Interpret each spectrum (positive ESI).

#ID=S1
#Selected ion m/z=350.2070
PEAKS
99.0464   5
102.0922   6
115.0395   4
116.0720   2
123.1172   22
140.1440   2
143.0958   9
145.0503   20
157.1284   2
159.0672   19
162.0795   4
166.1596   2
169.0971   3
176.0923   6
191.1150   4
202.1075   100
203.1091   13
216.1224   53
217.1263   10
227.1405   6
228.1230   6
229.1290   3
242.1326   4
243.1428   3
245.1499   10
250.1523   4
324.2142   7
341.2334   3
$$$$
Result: By mass alone: 123.1172 C9H15+, 102.0922 C5H12NO+. Candidate ion formulas, none certain: C18H28N3O4+ 0.25. Retention 3.1 min.

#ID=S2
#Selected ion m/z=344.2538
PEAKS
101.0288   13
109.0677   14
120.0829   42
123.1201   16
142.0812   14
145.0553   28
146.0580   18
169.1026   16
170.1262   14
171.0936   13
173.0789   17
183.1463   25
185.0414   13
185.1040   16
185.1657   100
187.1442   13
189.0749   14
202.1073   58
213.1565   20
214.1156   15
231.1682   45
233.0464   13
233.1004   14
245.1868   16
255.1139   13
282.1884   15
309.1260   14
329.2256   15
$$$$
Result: Ion formula probably C17H34N3O4+. A better scan would help confirm this. Some main peaks are unassigned, so the spectrum may be mixed. Retention 3.1 min.

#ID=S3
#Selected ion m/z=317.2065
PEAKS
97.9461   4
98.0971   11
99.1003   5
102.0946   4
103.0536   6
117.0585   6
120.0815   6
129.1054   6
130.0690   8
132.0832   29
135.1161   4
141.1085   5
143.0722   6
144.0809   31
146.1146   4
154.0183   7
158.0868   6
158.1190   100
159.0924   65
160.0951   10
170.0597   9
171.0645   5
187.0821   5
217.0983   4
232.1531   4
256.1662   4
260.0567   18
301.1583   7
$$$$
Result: Likely formula C15H28N2O5 ([M+H]+, ion C15H29N2O5+). Retention 3.1 min.

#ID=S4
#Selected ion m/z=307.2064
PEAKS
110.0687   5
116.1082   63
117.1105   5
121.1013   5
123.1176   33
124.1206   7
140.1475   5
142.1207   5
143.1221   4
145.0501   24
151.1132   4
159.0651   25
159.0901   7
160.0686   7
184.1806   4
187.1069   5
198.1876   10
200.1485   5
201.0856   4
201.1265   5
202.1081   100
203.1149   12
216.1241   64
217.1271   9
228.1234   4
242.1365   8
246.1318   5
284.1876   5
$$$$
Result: By mass alone: 123.1176 C9H15+, 116.1082 C6H14NO+. Retention 3.1 min.

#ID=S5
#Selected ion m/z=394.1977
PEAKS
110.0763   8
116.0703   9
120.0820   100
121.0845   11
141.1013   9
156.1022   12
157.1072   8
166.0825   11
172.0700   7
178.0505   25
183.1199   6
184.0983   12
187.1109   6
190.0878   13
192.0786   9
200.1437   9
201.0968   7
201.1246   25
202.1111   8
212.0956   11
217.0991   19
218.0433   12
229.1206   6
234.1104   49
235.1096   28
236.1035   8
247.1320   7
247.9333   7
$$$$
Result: Ion formula probably C19H28N3O6+. Retention 3.2 min.
Candidates for C19H27N3O6 [M+H]+, with the chance of each: Asp-Leu-Phe, CC(C)CC(NC(=O)C(N)CC(=O)O)C(=O)NC(Cc1ccccc1)C(=O)O, p=0.14; Leu-Asp-Phe, CC(C)CC(N)C(=O)NC(CC(=O)O)C(=O)NC(Cc1ccccc1)C(=O)O, p=0.12; Asp-Phe-Leu, CC(C)CC(NC(=O)C(Cc1ccccc1)NC(=O)C(N)CC(=O)O)C(=O)O, p=0.05; Phe-Asp-Leu, CC(C)CC(NC(=O)C(CC(=O)O)NC(=O)C(N)Cc1ccccc1)C(=O)O, p=0.05; other, p=0.64

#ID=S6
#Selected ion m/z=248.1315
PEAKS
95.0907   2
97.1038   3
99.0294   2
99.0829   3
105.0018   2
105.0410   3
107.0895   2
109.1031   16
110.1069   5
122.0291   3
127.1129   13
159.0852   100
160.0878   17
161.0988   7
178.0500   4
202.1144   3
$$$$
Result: Ion formula probably C11H22NO3S+. A better scan would help confirm this. Retention 3.2 min.

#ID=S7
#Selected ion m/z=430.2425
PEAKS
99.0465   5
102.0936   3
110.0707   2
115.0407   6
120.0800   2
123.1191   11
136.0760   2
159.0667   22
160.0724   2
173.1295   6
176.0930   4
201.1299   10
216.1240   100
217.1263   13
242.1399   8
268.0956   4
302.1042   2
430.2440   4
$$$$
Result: Tentatively COC(=O)CCC(=O)OCCN1C(C)(C)CC(OC(=O)CCC(=O)OC)CC1(C)C (C21H35NO8, [M+H]+). A better scan would help confirm this. Retention 3.2 min.
Candidates for C21H35NO8 [M+H]+, with the chance of each: COC(=O)CCC(=O)OCCN1C(C)(C)CC(OC(=O)CCC(=O)OC)CC1(C)C, p=0.62; other, p=0.38

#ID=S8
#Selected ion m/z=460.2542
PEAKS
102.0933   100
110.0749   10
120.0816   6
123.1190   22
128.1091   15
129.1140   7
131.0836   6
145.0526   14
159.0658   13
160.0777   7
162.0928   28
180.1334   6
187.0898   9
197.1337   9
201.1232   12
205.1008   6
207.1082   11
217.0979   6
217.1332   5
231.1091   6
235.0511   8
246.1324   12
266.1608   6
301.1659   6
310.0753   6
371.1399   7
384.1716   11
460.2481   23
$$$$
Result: By mass alone: 120.0816 C8H10N+. Retention 3.2 min.

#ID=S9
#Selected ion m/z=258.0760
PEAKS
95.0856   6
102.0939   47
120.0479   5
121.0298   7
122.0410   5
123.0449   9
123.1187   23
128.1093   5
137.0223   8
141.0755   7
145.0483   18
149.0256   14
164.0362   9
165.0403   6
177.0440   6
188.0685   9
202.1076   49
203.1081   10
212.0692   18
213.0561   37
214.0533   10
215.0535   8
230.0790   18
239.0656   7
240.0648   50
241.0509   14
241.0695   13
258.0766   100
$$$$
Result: Precursor loses NH3 to 241.0509, CH3NO to 213.0561. Ion formula probably C14H12NO4+. A better scan would help confirm this. Retention 3.3 min.

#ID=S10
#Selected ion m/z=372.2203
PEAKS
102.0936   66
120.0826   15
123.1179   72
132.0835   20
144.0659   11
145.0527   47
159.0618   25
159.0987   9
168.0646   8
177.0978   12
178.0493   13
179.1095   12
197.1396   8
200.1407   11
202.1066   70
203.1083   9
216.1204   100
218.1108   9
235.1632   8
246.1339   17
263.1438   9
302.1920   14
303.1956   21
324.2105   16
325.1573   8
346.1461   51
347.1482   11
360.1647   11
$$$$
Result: By mass alone: 144.0659 C6H10NO3+, 123.1179 C9H15+. Retention 3.3 min.

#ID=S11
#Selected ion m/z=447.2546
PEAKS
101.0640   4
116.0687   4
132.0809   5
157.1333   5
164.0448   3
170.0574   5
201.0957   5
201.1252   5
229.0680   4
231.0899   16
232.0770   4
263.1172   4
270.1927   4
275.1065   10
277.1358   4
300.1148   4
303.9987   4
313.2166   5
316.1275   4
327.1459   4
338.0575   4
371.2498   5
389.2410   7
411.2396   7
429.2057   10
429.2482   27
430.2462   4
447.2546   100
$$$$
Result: Precursor loses H2O to 429.2482. Ion formula probably C20H40NaO9+. A better scan would help confirm this. Retention 3.3 min.

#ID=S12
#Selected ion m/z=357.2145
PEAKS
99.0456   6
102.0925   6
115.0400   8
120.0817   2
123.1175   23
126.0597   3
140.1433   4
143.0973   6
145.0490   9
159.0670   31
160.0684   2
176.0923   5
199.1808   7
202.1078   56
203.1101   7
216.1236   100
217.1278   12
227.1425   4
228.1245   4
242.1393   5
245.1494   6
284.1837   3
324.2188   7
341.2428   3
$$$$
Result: Likely magnesium adduct ion: MgC17H34N2O2Cl+. Retention 3.3 min.

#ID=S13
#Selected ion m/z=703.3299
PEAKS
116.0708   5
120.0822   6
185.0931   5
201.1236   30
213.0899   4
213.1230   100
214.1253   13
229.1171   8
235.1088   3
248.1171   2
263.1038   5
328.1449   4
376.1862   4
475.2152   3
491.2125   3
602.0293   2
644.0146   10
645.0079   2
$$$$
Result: Likely formula C33H46N6O11 ([M+H]+, ion C33H47N6O11+). Retention 3.4 min.

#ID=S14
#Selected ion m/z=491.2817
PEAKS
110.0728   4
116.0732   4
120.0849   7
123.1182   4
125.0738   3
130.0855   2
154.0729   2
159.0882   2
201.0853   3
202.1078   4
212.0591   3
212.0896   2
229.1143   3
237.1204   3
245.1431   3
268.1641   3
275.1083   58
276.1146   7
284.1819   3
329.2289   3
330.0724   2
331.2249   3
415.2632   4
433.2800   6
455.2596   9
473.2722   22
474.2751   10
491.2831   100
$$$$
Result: Precursor loses H2O to 473.2722. By mass alone: 123.1182 C9H15+. Retention 3.4 min.

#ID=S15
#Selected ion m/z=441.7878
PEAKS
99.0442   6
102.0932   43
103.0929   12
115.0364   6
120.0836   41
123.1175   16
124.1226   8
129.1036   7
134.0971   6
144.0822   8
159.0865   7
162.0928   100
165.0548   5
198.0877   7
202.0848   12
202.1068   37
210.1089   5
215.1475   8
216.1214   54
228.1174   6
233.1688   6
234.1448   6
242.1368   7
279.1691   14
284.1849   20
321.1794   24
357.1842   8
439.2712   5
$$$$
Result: By mass alone: 144.0822 C10H10N+, 134.0971 C9H12N+, 129.1036 C6H13N2O+, 123.1175 C9H15+. Retention 3.5 min.

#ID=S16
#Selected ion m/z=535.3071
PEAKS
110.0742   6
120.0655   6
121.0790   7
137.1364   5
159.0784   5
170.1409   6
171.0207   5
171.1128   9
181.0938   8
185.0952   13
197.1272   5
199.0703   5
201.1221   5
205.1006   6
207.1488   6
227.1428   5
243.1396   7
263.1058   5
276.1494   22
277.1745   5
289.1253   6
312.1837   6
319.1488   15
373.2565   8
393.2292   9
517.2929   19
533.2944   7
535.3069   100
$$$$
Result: Precursor loses C6H10O5 to 373.2565. By mass alone: 120.0655 C4H10NO3+. Retention 3.5 min.

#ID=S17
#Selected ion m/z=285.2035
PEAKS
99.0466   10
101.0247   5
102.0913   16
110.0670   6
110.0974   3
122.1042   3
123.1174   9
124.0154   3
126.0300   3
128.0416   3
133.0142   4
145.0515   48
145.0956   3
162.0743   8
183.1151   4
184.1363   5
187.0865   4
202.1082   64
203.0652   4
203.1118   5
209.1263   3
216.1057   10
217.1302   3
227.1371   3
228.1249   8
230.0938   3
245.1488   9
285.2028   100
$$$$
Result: No annotation. Retention 3.5 min.

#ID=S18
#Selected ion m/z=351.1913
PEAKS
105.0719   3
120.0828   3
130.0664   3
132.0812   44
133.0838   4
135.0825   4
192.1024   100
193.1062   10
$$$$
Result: Tentatively CC(C)CC(NC(=O)C(Cc1ccccc1)NCCC(=O)O)C(=O)O or a related isomer (C18H26N2O5, [M+H]+). Retention 3.5 min.
Candidates for C18H26N2O5 [M+H]+, with the chance of each: CC(C)CC(NC(=O)C(Cc1ccccc1)NCCC(=O)O)C(=O)O, p=0.37; other, p=0.63

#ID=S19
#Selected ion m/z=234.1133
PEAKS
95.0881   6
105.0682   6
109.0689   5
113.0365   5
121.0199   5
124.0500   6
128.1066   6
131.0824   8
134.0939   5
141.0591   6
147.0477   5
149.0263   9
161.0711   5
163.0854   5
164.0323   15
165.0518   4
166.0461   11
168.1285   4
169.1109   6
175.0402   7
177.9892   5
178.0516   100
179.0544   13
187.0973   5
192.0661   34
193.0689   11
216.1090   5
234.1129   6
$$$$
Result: Precursor loses C3H6 to 192.0661, C4H8 to 178.0516. Ion formula probably C13H16NO3+. Retention 3.6 min.

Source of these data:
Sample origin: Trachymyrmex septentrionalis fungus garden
Instrument: maXis
This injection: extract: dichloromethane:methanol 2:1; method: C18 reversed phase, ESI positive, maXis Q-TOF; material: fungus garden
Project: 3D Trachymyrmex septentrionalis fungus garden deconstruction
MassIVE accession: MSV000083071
